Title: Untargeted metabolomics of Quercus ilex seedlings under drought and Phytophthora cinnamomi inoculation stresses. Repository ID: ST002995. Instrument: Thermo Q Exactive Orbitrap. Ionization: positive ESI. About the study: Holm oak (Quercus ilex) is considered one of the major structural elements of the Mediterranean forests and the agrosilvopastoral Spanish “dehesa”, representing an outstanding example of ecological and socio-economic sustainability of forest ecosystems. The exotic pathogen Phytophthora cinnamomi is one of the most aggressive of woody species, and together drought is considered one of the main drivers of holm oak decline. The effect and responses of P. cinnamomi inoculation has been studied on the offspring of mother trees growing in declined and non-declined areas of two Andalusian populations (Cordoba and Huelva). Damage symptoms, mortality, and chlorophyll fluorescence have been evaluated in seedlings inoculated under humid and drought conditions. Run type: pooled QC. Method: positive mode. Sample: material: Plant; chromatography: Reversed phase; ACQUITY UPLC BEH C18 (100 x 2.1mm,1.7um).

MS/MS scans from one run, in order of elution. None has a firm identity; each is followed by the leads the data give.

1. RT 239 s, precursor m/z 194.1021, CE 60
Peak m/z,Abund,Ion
53.9392,34.1,
57.0335,79.6,C3H5O+ loss of C4H11NO4
58.0652,12.5,
88.9522,15.6,
89.9600,9.9,
107.0490,48.0,
116.9717,10.8,
117.0544,22.7,C5H9O3+ loss of C2H7NO2
117.9797,13.9,
131.0701,100.0,C6H11O3+ loss of CH5NO2
135.0439,56.4,
147.9656,11.9,
165.9760,9.4,
188.9243,8.8,
Annotation: C7H16NO5+; most likely C7H12O5 as [M+NH4]+. No structure assigned. Estimated probability 0.85.

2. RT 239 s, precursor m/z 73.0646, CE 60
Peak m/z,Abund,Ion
53.0387,5.1,
55.0543,100.0,C4H7+ loss of H2O
58.0414,10.0,
73.0647,65.4,precursor
Annotation: C4H9O+; most likely C4H8O as [M+H]+. No structure assigned. Class: Organooxygen compounds. Estimated probability 0.95.
Ranked candidates for C4H8O [M+H]+: Butanone, CCC(C)=O 30%; 2-methylpropanal, CC(C)C=O 11%; not listed 59%

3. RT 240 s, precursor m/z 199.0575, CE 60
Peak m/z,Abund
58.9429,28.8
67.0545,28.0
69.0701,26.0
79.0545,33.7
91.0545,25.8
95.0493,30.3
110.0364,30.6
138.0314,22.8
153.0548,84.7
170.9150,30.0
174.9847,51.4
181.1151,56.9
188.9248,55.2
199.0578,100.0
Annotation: Tentative composition C7H12NaO5+.

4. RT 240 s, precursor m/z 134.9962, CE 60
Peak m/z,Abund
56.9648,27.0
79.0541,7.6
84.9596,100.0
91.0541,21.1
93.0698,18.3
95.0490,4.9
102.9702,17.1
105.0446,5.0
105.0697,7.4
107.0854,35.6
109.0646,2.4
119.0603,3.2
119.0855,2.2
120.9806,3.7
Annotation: Likely inorganic or metal-containing ion. Estimated probability 0.80. The spectrum may be mixed.

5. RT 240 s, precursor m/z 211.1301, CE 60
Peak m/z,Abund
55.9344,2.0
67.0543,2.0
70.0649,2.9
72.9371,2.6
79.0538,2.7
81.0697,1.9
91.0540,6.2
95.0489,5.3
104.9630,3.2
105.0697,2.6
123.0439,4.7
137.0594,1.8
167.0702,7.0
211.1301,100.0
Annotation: No annotation.

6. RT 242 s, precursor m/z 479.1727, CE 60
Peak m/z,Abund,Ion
321.1150,0.6,C11H22NaO9+ loss of C7H10O4
363.1260,2.3,C13H24NaO10+ loss of C5H8O3
419.1515,3.6,C16H28NaO11+ loss of C2H4O2
479.1730,100.0,precursor
Annotation: C18H32NaO13+; most likely C18H32O13 as [M+Na]+. No structure assigned. Estimated probability 0.84.

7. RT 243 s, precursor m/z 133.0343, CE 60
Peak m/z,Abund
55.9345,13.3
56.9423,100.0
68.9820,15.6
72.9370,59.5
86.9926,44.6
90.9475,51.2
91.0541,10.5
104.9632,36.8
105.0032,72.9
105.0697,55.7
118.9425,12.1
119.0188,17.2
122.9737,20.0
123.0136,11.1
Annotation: Likely magnesium adduct ion: MgC3H9O4+. Estimated probability 0.97. The spectrum may be mixed.

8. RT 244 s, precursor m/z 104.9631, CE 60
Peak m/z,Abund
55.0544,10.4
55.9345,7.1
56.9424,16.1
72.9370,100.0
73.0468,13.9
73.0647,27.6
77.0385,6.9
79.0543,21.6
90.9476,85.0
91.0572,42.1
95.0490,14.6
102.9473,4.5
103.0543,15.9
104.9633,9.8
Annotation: Likely iron adduct ion: FeCH5O2+. Estimated probability 0.97.

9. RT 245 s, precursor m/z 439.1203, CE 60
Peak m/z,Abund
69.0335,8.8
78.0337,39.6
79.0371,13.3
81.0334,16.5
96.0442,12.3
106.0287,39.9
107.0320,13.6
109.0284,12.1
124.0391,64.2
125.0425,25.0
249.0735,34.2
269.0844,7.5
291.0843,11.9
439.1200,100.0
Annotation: Tentative composition C18H24NaO11+. This scan alone may not settle the call.

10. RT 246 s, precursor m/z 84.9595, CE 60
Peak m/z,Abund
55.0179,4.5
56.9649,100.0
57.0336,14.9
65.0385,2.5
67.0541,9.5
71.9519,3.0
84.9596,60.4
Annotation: Likely inorganic or metal-containing ion. Estimated probability 0.80.

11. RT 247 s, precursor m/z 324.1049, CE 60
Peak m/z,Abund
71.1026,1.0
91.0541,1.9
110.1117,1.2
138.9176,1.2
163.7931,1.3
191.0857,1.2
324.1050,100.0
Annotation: Ion formula C13H19NNaO7+; adduct and structure open. Another ion of the same compound would help confirm this.

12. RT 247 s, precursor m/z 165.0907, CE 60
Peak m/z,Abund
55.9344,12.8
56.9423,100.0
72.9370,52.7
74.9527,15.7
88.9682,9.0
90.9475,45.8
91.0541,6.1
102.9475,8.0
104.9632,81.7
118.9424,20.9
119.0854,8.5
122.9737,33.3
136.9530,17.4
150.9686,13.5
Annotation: Tentative composition C10H13O2+. Some main peaks are unassigned, so the spectrum may be mixed. The spectrum may be mixed.

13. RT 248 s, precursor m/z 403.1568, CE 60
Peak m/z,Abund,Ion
100.7886,1.8,
271.1149,3.5,C11H20NaO6+ loss of C5H8O4
403.1572,100.0,precursor
Annotation: [M+Na]+ of C16H28O10; a weak lead is C=C(C)CCOC1OC(COC2OCC(O)C(O)C2O)C(O)C(O)C1O or something close to it. Class: Fatty Acyls. Another ion of the same compound would help confirm this. Estimated probability 0.52.

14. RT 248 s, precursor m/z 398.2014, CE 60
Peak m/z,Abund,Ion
55.0179,11.5,C3H3O+
57.0336,27.6,C3H5O+
61.0284,15.1,C2H5O2+
69.0334,42.9,C4H5O+
69.0697,12.2,C5H9+
71.0126,11.6,C3H3O2+
73.0283,28.1,C3H5O2+
85.0283,100.0,C4H5O2+
97.0283,34.6,C5H5O2+
115.0389,12.8,C5H7O3+
127.0388,20.3,C6H7O3+
133.0495,17.7,C5H9O4+
145.0494,36.9,C6H9O4+
163.0598,11.0,C6H11O5+
Annotation: [M+NH4]+ of C16H28O10; a weak lead is C=C(C)CCOC1OC(COC2OCC(O)C(O)C2O)C(O)C(O)C1O or something close to it. Class: Fatty Acyls. Estimated probability 0.52.

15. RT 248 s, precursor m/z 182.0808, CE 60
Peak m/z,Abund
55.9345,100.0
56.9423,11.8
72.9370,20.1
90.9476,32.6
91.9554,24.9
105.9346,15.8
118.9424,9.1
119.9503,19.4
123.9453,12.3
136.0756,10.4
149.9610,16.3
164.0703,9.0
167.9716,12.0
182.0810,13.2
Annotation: Tentative composition C9H12NO3+. This spectrum alone may not be enough to confirm it. Some main peaks are unassigned, so the spectrum may be mixed. The spectrum may be mixed.

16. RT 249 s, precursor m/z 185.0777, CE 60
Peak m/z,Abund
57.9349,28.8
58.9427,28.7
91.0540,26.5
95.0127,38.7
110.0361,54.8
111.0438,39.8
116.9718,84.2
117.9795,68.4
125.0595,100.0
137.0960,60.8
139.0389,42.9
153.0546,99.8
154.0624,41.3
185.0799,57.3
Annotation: By mass alone: 139.0389 C7H7O3+, 111.0438 C6H7O2+.

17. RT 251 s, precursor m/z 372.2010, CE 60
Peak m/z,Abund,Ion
56.0496,67.5,C3H6N+
91.0544,21.5,C7H7+
95.0489,9.3,C6H7O+
103.0540,9.2,C8H7+
107.0490,11.3,C7H7O+
114.0914,18.0,C6H12NO+
119.0492,13.4,C8H7O+
123.0438,58.3,C7H7O2+
147.0437,30.4,C9H7O2+
149.0594,17.2,C9H9O2+
165.0546,26.5,C9H9O3+
177.0544,100.0,C10H9O3+ loss of C8H21NO4
220.0963,23.2,
329.1023,21.7,
Annotation: Tentative composition C18H30NO7+. Estimated probability 0.53.

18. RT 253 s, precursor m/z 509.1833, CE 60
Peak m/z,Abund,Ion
67.0541,0.6,C5H7+
337.1099,0.6,C11H22NaO10+ loss of C8H12O4
379.1205,2.6,C13H24NaO11+ loss of C6H10O3
449.1622,4.7,C17H30NaO12+ loss of C2H4O2
509.1838,100.0,precursor
Annotation: Tentative composition C19H34NaO14+. Estimated probability 0.74.

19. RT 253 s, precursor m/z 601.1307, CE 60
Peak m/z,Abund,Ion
50.0151,5.7,
180.2230,9.2,
183.8410,8.4,
283.0227,9.4,
311.0527,100.0,C15H12NaO6+
431.0731,27.6,C22H16NaO8+ loss of C8H10O4
542.6464,11.1,
562.4656,9.9,
601.1299,16.7,precursor
Annotation: Tentative composition C30H26NaO12+. This scan alone may not settle the call. Estimated probability 0.69.

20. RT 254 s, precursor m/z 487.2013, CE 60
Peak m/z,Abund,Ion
67.0541,4.2,C5H7+
69.0334,9.5,C4H5O+
71.0490,46.3,C4H7O+
81.0334,5.9,C5H5O+
85.0284,5.1,C4H5O2+
85.0647,9.4,C5H9O+
95.0490,2.8,
97.0283,5.7,C5H5O2+
99.0440,3.0,
113.0594,6.0,C6H9O2+
127.0388,3.6,
127.0752,17.0,C7H11O2+
131.0701,12.2,C6H11O3+
145.0858,100.0,C7H13O3+
Annotation: C19H35O14+; most likely C19H34O14 as [M+H]+. No structure assigned. Estimated probability 0.86.

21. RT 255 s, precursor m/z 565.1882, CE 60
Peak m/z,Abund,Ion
169.0472,3.4,
185.0420,13.9,C6H10NaO5+
205.0471,16.1,C9H10NaO4+
206.0549,16.3,C9H11NaO4+•
207.0629,2.4,
368.1073,100.0,C15H21NaO9+•
369.1151,7.2,C15H22NaO9+ loss of C10H12O4
385.1258,2.9,
403.1357,34.9,C19H24NaO8+ loss of C6H10O5
565.1888,93.6,precursor
Annotation: C25H34NaO13+; most likely C25H34O13 as [M+Na]+. No structure assigned. Estimated probability 0.98.
Ranked candidates for C25H34O13 [M+Na]+: COc1cc(C(O)C(CO)Oc2c(O)cc(CCCO)cc2OC2OC(CO)C(O)C(O)C2O)ccc1O 13%; not listed 87%

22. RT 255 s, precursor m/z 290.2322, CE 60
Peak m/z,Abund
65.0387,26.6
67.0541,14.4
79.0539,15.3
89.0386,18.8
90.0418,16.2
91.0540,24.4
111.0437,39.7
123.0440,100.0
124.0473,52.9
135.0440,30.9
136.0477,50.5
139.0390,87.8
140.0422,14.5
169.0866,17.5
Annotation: Tentative composition C15H32NO4+. This spectrum alone may not be enough to confirm it.

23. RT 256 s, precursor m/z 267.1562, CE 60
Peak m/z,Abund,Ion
67.0541,7.0,C5H7+
69.0336,11.4,C4H5O+ loss of C9H19NaO3
77.0385,9.5,C6H5+ loss of C7H19NaO4
79.0543,10.2,C6H7+ loss of C7H17NaO4
81.0334,7.9,C5H5O+ loss of C8H19NaO3
81.0701,4.7,C6H9+ loss of C7H15NaO4
85.0283,5.1,C4H5O2+ loss of C9H19NaO2
91.0539,4.5,C7H7+ loss of C6H17NaO4
95.0490,25.3,C6H7O+ loss of C7H17NaO3
105.0335,65.3,C7H5O+ loss of C6H19NaO3
105.0442,19.1,
123.0438,4.4,C7H7O2+ loss of C6H17NaO2
199.9070,4.0,
267.1563,100.0,precursor
Annotation: Tentative composition C13H24NaO4+. Estimated probability 0.66.

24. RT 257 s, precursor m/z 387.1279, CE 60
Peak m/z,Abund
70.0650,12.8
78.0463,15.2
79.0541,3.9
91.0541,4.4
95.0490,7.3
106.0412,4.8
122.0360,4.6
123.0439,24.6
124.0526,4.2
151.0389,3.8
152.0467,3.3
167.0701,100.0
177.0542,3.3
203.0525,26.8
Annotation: By mass alone: 167.0701 C9H11O3+, 123.0439 C7H7O2+, 95.0490 C6H7O+, 70.0650 C4H8N+.

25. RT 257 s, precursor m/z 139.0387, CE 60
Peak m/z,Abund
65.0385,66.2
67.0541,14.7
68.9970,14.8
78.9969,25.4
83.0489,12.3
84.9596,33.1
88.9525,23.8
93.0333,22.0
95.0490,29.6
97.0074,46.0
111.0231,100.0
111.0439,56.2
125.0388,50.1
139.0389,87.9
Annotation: Tentative composition C7H7O3+. May be an in-source fragment.

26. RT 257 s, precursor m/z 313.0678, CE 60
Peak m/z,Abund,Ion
61.0285,21.0,C2H5O2+
69.0335,31.2,C4H5O+
69.0698,13.4,C5H9+
70.0368,10.4,
81.0335,12.2,C5H5O+
85.0283,100.0,C4H5O2+
86.0317,44.8,
91.0542,20.0,C7H7+ benzyl/tropylium
97.0285,20.7,C5H5O2+
127.0389,14.1,C6H7O3+ loss of C9H7NaO3
128.0423,10.8,
145.0497,20.5,C6H9O4+ loss of C9H5NaO2
146.0523,17.5,
279.0355,10.0,
Annotation: [M+Na]+ of C15H14O6, probably epicatechin, Oc1cc(O)c2c(c1)OC(c1ccc(O)c(O)c1)C(O)C2. Class: Flavonoids. Another ion of the same compound would help confirm this. Estimated probability 0.78.

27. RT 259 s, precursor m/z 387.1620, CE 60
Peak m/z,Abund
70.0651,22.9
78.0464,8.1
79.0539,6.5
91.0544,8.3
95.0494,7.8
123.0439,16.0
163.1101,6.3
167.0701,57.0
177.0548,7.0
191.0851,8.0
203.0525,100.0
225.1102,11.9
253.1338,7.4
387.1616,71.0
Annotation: Mass differences fit C6H10O5 to 225.1102. By mass alone: 167.0701 C9H11O3+, 123.0439 C7H7O2+, 95.0494 C6H7O+, 91.0544 C7H7+, 79.0539 C6H7+, 70.0651 C4H8N+. Possible markers: 70.0651 (proline immonium).

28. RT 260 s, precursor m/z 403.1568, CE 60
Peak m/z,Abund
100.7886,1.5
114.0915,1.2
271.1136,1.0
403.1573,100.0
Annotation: Ion formula C16H28NaO10+; adduct and structure open. Another ion of the same compound would help confirm this.

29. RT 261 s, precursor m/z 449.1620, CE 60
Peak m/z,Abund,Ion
69.0446,3.3,
105.0333,0.7,C7H5O+
131.0187,0.5,
291.1043,1.0,C10H20NaO8+ loss of C7H10O4
333.1153,3.2,C12H22NaO9+ loss of C5H8O3
389.1415,4.6,C15H26NaO10+ loss of C2H4O2
449.1625,100.0,precursor
Annotation: Tentative composition C17H30NaO12+. Estimated probability 0.67.
